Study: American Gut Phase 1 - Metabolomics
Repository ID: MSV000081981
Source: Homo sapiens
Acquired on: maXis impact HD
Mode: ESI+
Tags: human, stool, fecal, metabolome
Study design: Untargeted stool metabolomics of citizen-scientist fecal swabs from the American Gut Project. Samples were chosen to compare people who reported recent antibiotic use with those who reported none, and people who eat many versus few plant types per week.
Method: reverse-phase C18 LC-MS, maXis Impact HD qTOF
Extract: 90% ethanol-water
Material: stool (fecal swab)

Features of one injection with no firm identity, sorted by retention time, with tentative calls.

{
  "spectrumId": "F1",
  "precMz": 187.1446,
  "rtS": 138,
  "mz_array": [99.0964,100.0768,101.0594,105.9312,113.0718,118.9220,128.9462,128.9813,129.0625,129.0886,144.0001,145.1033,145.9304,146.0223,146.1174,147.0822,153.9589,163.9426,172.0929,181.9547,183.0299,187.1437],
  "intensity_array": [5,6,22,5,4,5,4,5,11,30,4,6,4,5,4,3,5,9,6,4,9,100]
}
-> Ion formula probably C9H19N2O2+. A better scan would help confirm this.

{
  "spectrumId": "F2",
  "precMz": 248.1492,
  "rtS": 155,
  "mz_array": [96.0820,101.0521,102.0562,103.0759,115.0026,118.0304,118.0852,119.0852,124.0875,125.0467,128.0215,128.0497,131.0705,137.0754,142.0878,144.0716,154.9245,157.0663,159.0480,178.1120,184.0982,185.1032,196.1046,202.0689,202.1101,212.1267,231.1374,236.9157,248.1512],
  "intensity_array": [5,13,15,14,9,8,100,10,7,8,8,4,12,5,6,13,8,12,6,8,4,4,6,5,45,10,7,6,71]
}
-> Neutral losses: 2 H2O to 212.1267. By mass alone: 131.0705 C6H11O3+.

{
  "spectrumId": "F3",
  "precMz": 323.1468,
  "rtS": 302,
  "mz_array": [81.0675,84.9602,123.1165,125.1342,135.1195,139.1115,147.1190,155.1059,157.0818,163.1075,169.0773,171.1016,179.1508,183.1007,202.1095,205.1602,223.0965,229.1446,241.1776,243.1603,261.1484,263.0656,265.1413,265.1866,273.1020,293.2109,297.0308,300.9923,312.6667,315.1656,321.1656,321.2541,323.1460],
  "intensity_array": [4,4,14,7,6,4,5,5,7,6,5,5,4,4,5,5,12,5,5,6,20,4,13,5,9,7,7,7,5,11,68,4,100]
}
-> By mass alone: 171.1016 C9H15O3+, 163.1075 C6H15N2O3+, 139.1115 C9H15O+, 123.1165 C9H15+.

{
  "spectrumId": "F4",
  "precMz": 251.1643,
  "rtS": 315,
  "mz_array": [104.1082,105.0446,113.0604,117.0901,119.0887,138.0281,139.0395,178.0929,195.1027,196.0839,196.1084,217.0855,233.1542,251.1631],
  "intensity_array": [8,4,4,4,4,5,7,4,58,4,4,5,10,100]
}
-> Ion formula probably C15H23O3+. A better scan would help confirm this.

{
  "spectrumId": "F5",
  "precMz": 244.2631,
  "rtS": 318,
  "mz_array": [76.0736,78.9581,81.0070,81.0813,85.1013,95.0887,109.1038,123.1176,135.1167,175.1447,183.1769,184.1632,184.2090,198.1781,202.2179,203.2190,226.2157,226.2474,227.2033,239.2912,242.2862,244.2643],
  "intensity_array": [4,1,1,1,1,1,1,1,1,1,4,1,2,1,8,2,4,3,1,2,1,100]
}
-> Ion formula probably C15H34NO+. A better scan would help confirm this.

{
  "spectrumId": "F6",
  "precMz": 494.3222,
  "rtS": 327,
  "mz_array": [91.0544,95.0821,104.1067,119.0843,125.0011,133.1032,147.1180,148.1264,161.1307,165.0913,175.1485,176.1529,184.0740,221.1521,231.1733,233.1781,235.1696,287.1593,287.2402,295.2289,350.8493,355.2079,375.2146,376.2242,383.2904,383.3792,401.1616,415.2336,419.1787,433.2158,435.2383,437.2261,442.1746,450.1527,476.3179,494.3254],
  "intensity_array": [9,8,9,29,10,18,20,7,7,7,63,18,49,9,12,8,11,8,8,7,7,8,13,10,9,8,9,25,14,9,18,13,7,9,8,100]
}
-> By mass alone: 165.0913 C10H13O2+, 104.1067 C5H14NO+, 91.0544 C7H7+.

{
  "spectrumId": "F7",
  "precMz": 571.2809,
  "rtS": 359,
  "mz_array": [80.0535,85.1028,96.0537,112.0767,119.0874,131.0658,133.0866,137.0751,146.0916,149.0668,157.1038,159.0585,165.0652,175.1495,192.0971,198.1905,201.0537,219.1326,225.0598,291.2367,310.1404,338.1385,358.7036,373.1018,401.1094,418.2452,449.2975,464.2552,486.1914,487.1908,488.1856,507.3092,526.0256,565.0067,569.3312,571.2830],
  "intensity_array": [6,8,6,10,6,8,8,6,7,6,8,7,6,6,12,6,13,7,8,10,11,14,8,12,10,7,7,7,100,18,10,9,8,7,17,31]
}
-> Ion formula probably C34H39N2O6+.
Assigned peaks: 112.0767 C6H10NO+; 165.0652 C8H9N2O2+; 201.0537 C12H9O3+; 310.1404 C16H22O6+•; 338.1385 C20H20NO4+; 486.1914 C29H28NO6+ (C5H11N lost); 571.2830 C34H39N2O6+ precursor
Ranked candidates for C34H38N2O6 [M+H]+: 0.32 O=C(C1C=CC(c2ccc3c(c2)OCO3)C(C=Cc2ccc3c(c2)OCO3)C1C(=O)N1CCCCC1)N1CCCCC1; 0.04 O=C(C1C=CC(c2ccc3c(c2)OCO3)C(C(=O)N2CCCCC2)C1C=Cc1ccc2c(c1)OCO2)N1CCCCC1; 0.64 none of these

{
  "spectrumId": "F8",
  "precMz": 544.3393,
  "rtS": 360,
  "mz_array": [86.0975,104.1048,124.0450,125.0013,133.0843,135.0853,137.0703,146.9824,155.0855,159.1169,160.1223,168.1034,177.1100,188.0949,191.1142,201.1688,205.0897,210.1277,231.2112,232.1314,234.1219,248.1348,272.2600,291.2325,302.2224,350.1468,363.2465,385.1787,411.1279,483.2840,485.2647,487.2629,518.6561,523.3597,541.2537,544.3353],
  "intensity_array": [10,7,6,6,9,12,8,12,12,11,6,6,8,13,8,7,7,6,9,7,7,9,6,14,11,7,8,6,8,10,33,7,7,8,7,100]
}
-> Ion formula probably C26H52NNaO7P+. A better scan would help confirm this.
